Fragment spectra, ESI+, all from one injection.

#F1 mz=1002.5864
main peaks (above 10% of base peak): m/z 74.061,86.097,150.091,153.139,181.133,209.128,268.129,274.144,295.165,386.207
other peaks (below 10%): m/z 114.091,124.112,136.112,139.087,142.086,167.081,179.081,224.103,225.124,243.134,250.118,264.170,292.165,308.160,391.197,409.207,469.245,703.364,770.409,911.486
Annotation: Low-mass fragments fit 153.139 C9H17N2+, 150.091 C9H12NO+, 142.086 C7H12NO2+, 124.112 C8H14N+, 86.097 C5H12N+, 74.061 C3H8NO+. Possible markers: 86.097 (leucine or isoleucine immonium). No confident formula. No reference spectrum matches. RT = 8.2 min

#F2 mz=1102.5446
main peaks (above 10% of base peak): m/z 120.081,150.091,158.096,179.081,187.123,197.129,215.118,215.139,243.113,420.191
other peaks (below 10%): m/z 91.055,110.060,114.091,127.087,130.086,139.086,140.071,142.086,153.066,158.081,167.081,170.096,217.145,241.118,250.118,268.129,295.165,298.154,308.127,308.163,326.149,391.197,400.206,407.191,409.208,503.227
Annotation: Low-mass fragments fit 158.096 C11H12N+, 158.081 C7H12NO3+, 150.091 C9H12NO+, 130.086 C6H12NO2+, 120.081 C8H10N+, 110.060 C6H8NO+, 91.055 C7H7+. Possible markers: 120.081 (phenylalanine immonium). No confident formula. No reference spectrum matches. RT = 8.2 min

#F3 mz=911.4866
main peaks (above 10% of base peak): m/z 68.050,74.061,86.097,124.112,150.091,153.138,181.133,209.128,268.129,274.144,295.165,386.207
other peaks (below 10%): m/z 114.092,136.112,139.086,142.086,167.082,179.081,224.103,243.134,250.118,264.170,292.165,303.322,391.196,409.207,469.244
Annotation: Low-mass fragments fit 167.082 C8H11N2O2+, 150.091 C9H12NO+, 124.112 C8H14N+, 86.097 C5H12N+, 74.061 C3H8NO+, 68.050 C4H6N+. Possible markers: 86.097 (leucine or isoleucine immonium). No confident formula. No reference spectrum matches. RT = 8.3 min

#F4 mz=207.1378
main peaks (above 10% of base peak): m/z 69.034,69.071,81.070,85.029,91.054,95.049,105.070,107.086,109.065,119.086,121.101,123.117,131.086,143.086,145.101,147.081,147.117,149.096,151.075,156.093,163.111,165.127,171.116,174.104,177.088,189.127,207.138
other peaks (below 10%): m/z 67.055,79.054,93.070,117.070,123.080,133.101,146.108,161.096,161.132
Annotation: Likely formula C13H18O2 ([M+H]+, ion C13H19O2+). RT = 8.3 min.
Assigned peaks: 207.138 = C13H19O2+ precursor | 189.127 = C13H17O+ (H2O lost) | 174.104 = C12H14O+• | 171.116 = C13H15+ (2 H2O lost) | 165.127 = C11H17O+ (C2H2O lost) | 163.111 = C11H15O+ (C2H4O lost) | 161.132 = C12H17+ (CH2O2 lost) | 161.096 = C11H13O+ (C2H6O lost) | 156.093 = C12H12+• | 151.075 = C9H11O2+ (C4H8 lost) | 149.096 = C10H13O+ (C3H6O lost) | 147.117 = C11H15+ (C2H4O2 lost) | 147.081 = C10H11O+ (C3H8O lost) | 145.101 = C11H13+ (C2H6O2 lost) | 143.086 = C11H11+ (C2H8O2 lost) | 133.101 = C10H13+ (C3H6O2 lost) | 131.086 = C10H11+ (C3H8O2 lost) | 123.117 = C9H15+ (C4H4O2 lost) | 123.080 = C8H11O+ (C5H8O lost) | 121.101 = C9H13+ (C4H6O2 lost) | 119.086 = C9H11+ (C4H8O2 lost) | 117.070 = C9H9+ (C4H10O2 lost) | 109.065 = C7H9O+ (C6H10O lost) | 107.086 = C8H11+ | 105.070 = C8H9+ | 95.049 = C6H7O+ | 93.070 = C7H9+ | 91.054 = C7H7+ | 85.029 = C4H5O2+ | 81.070 = C6H9+ | 79.054 = C6H7+ | 69.071 = C5H9+ | 69.034 = C4H5O+ | 67.055 = C5H7+
Possible structures for C13H18O2 [M+H]+ (probability): CC1=CCC2(O1)C(C)=CC(=O)CC2(C)C: 5% | 4-Oxo-b-ionone, CC(=O)C=CC1=C(C)C(=O)CCC1(C)C: 5% | 3,5,5-trimethyl-4-[(E)-3-oxobut-1-enyl]cyclohex-2-en-1-one, CC(=O)C=CC1C(C)=CC(=O)CC1(C)C: 5% | C=C1C=CCC(C)(C)C1(O)C=CC(C)=O: 3% | other: 82%

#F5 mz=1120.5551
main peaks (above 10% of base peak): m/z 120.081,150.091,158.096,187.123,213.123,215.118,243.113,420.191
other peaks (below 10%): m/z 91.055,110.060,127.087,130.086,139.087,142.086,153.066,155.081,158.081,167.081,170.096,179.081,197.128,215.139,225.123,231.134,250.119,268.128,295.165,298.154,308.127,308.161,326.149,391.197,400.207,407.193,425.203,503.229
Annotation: Low-mass fragments fit 170.096 C12H12N+, 158.096 C11H12N+, 158.081 C7H12NO3+, 150.091 C9H12NO+, 130.086 C6H12NO2+, 120.081 C8H10N+, 110.060 C6H8NO+. Possible markers: 120.081 (phenylalanine immonium). No confident formula. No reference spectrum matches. RT = 8.3 min

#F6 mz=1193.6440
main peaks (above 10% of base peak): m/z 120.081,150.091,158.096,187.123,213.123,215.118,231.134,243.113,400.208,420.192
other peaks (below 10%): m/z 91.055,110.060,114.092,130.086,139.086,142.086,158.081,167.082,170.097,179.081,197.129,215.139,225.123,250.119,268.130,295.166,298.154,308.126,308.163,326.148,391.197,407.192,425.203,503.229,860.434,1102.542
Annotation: Low-mass fragments fit 170.097 C12H12N+, 167.082 C8H11N2O2+, 158.096 C11H12N+, 158.081 C7H12NO3+, 150.091 C9H12NO+, 130.086 C6H12NO2+, 120.081 C8H10N+, 110.060 C6H8NO+. Possible markers: 120.081 (phenylalanine immonium). No confident formula. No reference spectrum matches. RT = 8.4 min

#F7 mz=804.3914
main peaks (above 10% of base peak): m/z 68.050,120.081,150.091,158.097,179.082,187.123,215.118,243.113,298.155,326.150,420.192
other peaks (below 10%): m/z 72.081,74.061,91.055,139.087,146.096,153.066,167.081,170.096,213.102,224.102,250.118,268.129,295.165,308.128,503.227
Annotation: Low-mass fragments fit 158.097 C11H12N+, 150.091 C9H12NO+, 120.081 C8H10N+, 74.061 C3H8NO+, 68.050 C4H6N+. Possible markers: 120.081 (phenylalanine immonium). No confident formula. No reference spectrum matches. RT = 8.4 min

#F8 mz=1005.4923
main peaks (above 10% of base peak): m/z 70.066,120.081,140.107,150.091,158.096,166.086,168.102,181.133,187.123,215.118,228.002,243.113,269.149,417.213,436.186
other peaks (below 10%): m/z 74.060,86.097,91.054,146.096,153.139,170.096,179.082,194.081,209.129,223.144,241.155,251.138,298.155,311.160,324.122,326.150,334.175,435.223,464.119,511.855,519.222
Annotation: Low-mass fragments fit 158.096 C11H12N+, 153.139 C9H17N2+, 150.091 C9H12NO+, 140.107 C8H14NO+, 120.081 C8H10N+, 86.097 C5H12N+, 70.066 C4H8N+. Possible markers: 120.081 (phenylalanine immonium), 70.066 (proline immonium). No confident formula. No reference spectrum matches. RT = 8.4 min

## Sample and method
Source: Rivularia sp.
Instrument: Q Exactive HF
Preparation in this study: Methanol extract or standards injected on Kinetex C18 micro-flow column (150x1 mm) with water/acetonitrile 0.1% formic acid gradient; post-column ammonium acetate make-up and chymotrypsin infusion; Q Exactive HF, positive mode.
Study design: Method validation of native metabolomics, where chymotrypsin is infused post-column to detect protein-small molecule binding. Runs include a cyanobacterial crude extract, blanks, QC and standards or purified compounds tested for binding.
This injection: material: cyanobacterial biofilm crude extract
Project: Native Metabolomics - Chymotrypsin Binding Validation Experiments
